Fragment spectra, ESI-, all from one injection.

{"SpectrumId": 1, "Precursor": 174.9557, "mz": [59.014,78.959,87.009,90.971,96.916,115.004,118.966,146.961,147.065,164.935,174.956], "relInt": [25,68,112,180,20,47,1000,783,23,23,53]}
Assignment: Likely calcium adduct ion: CaC3H3O6-. Estimated probability 0.89. Retention time: 4.8 min. Energy setting: 60.

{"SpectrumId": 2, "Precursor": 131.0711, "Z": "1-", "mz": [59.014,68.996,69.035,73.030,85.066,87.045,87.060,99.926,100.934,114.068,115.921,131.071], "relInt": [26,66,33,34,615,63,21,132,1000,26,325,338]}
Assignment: Reads as inorganic or metal-containing ion. Estimated probability 0.80. Retention time: 5.1 min. Energy setting: 60.

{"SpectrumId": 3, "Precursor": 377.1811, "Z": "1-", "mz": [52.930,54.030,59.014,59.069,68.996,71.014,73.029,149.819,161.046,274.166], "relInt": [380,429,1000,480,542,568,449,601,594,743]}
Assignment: Ion formula probably C17H29O9-. Retention time: 5.2 min. Energy setting: 60.

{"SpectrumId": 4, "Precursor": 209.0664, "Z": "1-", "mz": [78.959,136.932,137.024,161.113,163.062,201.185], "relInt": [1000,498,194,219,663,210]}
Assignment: The ion is C7H13O7-. Some main peaks are unassigned, so the spectrum may be mixed. Retention time: 4.9 min. Energy setting: 60.

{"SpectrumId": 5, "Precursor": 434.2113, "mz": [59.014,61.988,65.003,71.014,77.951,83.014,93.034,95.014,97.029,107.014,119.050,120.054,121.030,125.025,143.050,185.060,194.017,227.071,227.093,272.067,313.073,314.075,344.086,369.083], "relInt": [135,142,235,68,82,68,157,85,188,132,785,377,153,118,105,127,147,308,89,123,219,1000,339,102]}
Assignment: Ion formula probably C20H33O10-. The selected precursor is its M+1 isotope peak. Retention time: 5.1 min. Energy setting: 60.

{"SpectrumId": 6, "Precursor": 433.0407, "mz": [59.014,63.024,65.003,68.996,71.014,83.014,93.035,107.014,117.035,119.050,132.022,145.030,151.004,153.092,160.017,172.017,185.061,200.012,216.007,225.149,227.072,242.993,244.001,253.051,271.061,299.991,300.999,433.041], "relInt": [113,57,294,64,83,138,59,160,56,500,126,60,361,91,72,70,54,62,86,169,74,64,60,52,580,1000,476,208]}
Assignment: C19H13O12-; most likely C19H14O12 as [M-H]-. No structure assigned. Estimated probability 0.75. The spectrum may be mixed. Retention time: 5.3 min. Energy setting: 60.
Ranked candidates for C19H14O12 [M-H]-: Ellagic acid 4-O-xylopyranoside, O=c1oc2c(O)c(OC3OCC(O)C(O)C3O)cc3c(=O)oc4c(O)c(O)cc1c4c23 0.14 | O=c1oc2c(O)c(OC3OC(CO)C(O)C3O)cc3c(=O)oc4c(O)c(O)cc1c4c23 0.07 | not listed 0.79
Peak formulas, by exact mass: 59.014 = C2H3O2- | 63.024 = C5H3- | 65.003 = C4HO- | 71.014 = C3H3O2- | 83.014 = C4H3O2- | 93.035 = C6H5O- | 117.035 = C8H5O- | 119.050 = C8H7O- | 145.030 = C9H5O2- | 185.061 = C12H9O2- | 253.051 = C15H9O4- | 271.061 = C15H11O5- | 433.041 = precursor

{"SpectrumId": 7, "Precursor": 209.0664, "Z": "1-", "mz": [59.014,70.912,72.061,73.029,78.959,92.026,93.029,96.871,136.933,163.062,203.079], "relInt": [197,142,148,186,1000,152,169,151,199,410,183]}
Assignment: The ion is C7H13O7-. Some main peaks are unassigned, so the spectrum may be mixed. Retention time: 5.0 min. Energy setting: 60.

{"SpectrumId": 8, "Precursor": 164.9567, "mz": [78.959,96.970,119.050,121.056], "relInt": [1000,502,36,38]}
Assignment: Reads as inorganic or metal-containing ion. Estimated probability 0.80. Retention time: 5.0 min. Energy setting: 60.

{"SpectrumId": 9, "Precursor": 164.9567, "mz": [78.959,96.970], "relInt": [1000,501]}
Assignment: Reads as inorganic or metal-containing ion. Estimated probability 0.80. Retention time: 5.1 min. Energy setting: 60.

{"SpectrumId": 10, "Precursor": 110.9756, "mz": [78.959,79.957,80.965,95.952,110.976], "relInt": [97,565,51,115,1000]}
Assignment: Likely magnesium adduct ion: MgC3H3OS-. Estimated probability 0.68. Retention time: 5.2 min. Energy setting: 60.

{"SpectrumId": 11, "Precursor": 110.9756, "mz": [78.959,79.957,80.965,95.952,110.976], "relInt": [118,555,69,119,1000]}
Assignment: [M-H]- of CH4O4S, probably Methyl bisulfate, COS(=O)(=O)O. Class: Organic sulfuric acids and derivatives. Estimated probability 0.81. Retention time: 5.1 min. Energy setting: 60.
Ranked candidates for CH4O4S [M-H]-: Methyl bisulfate, COS(=O)(=O)O 0.81 | not listed 0.19
Peak formulas, by exact mass: 80.965 = HO3S- (loss of CH2O) | 110.976 = precursor

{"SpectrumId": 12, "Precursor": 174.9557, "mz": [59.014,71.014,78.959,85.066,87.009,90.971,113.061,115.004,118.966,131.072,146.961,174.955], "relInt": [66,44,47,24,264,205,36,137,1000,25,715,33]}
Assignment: Likely calcium adduct ion: CaC3H3O6-. Estimated probability 0.89. Retention time: 5.0 min. Energy setting: 60.

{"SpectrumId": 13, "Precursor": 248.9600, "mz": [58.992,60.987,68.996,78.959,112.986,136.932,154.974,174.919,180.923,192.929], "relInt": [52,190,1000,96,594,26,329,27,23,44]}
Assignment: Reads as inorganic or metal-containing ion. Estimated probability 0.80. Retention time: 4.9 min. Energy setting: 60.

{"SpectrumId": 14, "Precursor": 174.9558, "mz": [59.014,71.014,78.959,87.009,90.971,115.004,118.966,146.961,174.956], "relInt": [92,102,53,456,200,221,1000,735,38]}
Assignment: Likely calcium adduct ion: CaC3H3O6-. Estimated probability 0.89. Retention time: 5.1 min. Energy setting: 60.

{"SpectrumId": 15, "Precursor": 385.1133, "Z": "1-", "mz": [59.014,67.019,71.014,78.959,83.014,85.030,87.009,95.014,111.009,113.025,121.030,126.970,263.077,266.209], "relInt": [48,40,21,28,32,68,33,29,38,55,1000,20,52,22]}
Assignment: [M-H]- of C17H22O10; a weak lead is COC1C(C(=O)O)OC(OCC(O)COC(=O)c2ccccc2)C(O)C1O or something close to it. Class: Organooxygen compounds. Estimated probability 0.52. Retention time: 5.0 min. Energy setting: 60.
Peak formulas, by exact mass: 59.014 = C2H3O2- | 85.030 = C4H5O2- | 113.025 = C5H5O3- | 121.030 = C7H5O2- | 263.077 = C10H15O8-

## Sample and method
MS platform: Thermo Q Exactive Orbitrap
Run type: pooled QC
Method: negative mode
Sample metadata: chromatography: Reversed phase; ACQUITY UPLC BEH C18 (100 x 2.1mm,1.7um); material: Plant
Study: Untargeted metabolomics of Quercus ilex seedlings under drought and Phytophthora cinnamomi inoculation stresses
